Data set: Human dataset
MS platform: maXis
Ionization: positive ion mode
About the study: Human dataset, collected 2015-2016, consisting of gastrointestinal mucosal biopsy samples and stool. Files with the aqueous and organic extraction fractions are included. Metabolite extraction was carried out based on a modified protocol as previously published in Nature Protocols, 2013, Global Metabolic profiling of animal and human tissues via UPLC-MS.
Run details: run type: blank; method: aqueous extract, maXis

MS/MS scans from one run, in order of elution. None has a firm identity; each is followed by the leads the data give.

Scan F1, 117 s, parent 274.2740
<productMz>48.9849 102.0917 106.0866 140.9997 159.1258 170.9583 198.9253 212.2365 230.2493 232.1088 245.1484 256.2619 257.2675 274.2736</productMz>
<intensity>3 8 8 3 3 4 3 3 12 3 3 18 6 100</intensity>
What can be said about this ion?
Mass differences fit H2O to 256.2619. Main product ions: 256.2619 C16H34NO+, 106.0866 C4H12NO2+. Ion formula probably C16H36NO2+.

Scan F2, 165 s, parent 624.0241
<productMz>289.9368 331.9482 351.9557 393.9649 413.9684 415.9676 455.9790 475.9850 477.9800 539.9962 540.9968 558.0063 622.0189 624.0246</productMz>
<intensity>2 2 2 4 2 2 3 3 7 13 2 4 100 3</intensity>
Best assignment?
Reads as inorganic or metal-containing ion. Confidence 0.80.

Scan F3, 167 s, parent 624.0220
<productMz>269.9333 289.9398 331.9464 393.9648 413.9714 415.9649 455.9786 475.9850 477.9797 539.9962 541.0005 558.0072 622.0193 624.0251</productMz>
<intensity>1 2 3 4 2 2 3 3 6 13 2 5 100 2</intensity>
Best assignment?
Reads as inorganic or metal-containing ion. This scan alone may not settle the call. Confidence 0.75.

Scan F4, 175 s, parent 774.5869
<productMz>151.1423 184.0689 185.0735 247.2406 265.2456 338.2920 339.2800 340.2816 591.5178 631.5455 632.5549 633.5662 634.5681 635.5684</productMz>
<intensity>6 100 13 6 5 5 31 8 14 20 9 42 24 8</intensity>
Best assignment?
Ion formula probably C46H80NO8+.

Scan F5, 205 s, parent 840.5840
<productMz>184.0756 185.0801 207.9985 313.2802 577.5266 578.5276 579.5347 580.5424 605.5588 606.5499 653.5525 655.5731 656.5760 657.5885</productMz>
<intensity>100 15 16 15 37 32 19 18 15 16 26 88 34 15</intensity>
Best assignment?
No confident match or formula.

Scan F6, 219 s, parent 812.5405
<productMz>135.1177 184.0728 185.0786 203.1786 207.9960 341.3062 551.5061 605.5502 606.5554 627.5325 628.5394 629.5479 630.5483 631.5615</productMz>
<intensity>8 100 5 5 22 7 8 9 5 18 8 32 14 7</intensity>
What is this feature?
Ion C44H79NO10P+, likely [M+H]+ of C44H78NO10P; structure open. Confidence 0.97.

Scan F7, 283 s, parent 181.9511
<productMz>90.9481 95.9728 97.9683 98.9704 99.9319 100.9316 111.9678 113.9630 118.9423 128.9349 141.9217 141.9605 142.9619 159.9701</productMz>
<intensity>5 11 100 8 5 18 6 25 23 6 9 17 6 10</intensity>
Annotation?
Reads as inorganic or metal-containing ion. Confidence 0.80.

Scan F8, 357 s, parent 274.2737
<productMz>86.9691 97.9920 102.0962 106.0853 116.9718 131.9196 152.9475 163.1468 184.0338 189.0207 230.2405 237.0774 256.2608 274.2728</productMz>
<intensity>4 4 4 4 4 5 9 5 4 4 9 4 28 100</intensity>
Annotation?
Ion formula probably C16H36NO2+.

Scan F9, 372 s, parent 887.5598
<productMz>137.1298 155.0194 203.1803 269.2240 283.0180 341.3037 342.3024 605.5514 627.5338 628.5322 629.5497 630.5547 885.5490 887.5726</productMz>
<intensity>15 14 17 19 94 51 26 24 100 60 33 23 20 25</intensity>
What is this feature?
Ion C45H85NaO13P+, likely [M+Na]+ of C45H85O13P; structure open. Confidence 0.74.

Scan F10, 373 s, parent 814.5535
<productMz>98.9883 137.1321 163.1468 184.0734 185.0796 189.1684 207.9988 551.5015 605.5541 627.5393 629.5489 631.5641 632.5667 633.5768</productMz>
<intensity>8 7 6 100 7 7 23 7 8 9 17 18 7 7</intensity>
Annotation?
Likely the lipid PS 38:3 (C44H80NO10P, [M+H]+). Confidence 0.74.

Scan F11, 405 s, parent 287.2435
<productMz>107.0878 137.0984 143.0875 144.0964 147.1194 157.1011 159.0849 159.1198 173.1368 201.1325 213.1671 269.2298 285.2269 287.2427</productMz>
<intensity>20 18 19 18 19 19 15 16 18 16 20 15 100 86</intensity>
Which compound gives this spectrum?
Formula candidates: C14H31N4O2+ (34% of fragment height).

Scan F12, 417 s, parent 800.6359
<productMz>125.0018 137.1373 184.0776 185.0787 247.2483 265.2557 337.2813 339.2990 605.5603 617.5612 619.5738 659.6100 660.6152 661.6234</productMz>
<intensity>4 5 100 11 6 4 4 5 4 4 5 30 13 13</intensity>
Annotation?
Fragment formulas: 661.6234 C47H81O+, 659.6100 C47H79O+, 617.5612 C44H73O+, 605.5603 C43H73O+. Ion formula probably C49H86NO7+. Much of the strong signal is not assigned to this ion.

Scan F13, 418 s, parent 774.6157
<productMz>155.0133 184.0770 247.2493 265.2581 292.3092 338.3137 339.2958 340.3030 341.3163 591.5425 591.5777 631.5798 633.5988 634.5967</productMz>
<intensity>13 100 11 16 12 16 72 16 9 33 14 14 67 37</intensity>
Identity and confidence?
Mass differences fit C2H8NO4P to 633.5988.

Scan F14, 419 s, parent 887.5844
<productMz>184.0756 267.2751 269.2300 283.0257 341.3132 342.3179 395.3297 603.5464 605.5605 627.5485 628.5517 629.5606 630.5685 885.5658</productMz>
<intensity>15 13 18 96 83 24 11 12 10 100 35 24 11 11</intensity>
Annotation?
No confident match or formula.

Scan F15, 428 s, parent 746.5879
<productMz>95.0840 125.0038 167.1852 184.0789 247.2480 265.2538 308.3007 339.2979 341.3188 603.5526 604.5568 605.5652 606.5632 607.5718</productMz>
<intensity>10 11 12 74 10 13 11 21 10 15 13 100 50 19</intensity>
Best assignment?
Mass differences fit C2H8NO4P to 605.5652.

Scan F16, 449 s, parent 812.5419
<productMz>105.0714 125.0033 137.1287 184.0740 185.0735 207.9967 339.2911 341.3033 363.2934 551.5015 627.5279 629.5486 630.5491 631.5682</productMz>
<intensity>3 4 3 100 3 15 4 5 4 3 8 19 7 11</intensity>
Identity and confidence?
Ion C44H79NO10P+, likely [M+H]+ of C44H78NO10P; structure open. Class: Glycerophospholipids. Confidence 0.95.

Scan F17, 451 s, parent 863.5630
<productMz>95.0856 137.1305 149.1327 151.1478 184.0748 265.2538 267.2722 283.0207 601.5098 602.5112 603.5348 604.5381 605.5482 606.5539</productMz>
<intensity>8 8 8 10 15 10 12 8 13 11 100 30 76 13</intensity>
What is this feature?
Fragments: 605.5482 C39H73O4+, 603.5348 C39H71O4+, 265.2538 C18H33O+, 151.1478 C11H19+. Likely the lipid PI 36:2 (C45H83O13P, [M+H]+). Confidence 0.74.

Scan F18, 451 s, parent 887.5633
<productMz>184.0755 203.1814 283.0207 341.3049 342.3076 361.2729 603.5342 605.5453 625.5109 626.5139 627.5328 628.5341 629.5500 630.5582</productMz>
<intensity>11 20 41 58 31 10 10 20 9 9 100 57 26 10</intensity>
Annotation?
Ion formula probably C47H84O13P+. This scan alone may not settle the call. Confidence 0.72.

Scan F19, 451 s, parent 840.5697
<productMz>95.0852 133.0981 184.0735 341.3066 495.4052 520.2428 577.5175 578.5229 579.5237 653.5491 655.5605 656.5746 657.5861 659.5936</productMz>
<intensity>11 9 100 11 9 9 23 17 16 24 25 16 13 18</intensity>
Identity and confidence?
Likely the lipid PS 40:4 (C46H82NO10P, [M+H]+). Confidence 0.75.

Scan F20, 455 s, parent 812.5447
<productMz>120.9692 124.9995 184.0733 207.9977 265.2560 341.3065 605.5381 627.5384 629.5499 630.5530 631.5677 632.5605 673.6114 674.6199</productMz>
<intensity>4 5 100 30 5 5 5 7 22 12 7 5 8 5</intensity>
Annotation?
Main product ions: 631.5677 C41H75O4+, 629.5499 C41H73O4+, 184.0733 C5H15NO4P+. Ion C44H79NO10P+, likely [M+H]+ of C44H78NO10P; structure open. Confidence 0.81.

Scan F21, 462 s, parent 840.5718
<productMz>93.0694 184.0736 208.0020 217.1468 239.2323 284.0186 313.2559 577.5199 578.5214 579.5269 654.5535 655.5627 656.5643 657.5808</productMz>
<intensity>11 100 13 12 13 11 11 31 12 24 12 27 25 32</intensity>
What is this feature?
Likely the lipid PS 40:4 (C46H82NO10P, [M+H]+). Confidence 0.74.

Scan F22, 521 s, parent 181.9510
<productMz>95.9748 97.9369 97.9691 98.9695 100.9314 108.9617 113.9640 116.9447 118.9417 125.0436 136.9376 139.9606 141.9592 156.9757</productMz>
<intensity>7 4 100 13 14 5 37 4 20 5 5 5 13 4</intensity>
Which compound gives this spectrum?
Reads as inorganic or metal-containing ion. Confidence 0.80.

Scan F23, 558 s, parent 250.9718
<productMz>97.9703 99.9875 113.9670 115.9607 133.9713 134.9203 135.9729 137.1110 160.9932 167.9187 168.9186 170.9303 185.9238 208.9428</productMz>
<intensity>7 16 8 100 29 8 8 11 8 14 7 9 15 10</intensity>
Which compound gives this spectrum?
Formula candidates: C7H8ClN2O2S2+ (60% of fragment height).

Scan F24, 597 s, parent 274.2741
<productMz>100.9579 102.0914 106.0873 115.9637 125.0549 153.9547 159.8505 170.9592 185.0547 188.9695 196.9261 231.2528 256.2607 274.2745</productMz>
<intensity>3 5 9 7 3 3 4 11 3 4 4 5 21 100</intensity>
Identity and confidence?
Ion formula probably C16H36NO2+.

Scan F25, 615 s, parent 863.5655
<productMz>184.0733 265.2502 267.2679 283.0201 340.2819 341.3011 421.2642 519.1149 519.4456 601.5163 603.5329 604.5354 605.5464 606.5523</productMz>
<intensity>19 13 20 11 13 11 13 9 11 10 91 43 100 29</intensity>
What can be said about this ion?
Ion C45H84O13P+, likely [M+H]+ of C45H83O13P; structure open. Confidence 0.74.

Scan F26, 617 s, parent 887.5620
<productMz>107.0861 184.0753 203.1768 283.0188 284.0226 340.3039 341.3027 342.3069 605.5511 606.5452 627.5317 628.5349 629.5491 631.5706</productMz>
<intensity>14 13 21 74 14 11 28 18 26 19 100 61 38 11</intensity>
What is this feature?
Peaks explained: 627.5317 C41H71O4+, 283.0188 C8H12O9P+. Likely the lipid PI 38:4 (C47H83O13P, [M+H]+). Confidence 0.74.

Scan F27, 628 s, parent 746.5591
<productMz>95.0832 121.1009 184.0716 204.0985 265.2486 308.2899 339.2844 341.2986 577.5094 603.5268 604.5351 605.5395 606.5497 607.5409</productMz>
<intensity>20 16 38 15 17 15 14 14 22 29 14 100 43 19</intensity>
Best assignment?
Mass differences fit C2H8NO4P to 605.5395. By mass alone: 121.1009 C9H13+.

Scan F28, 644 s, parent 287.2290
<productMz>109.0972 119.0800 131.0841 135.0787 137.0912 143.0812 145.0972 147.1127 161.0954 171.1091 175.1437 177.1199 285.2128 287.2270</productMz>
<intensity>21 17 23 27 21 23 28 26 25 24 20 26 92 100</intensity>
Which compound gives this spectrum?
By mass alone: 119.0800 C4H11N2O2+.

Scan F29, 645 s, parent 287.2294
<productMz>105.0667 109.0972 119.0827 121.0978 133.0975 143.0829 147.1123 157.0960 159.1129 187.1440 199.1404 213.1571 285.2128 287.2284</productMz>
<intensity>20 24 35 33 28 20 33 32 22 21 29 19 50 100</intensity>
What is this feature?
Unknown.
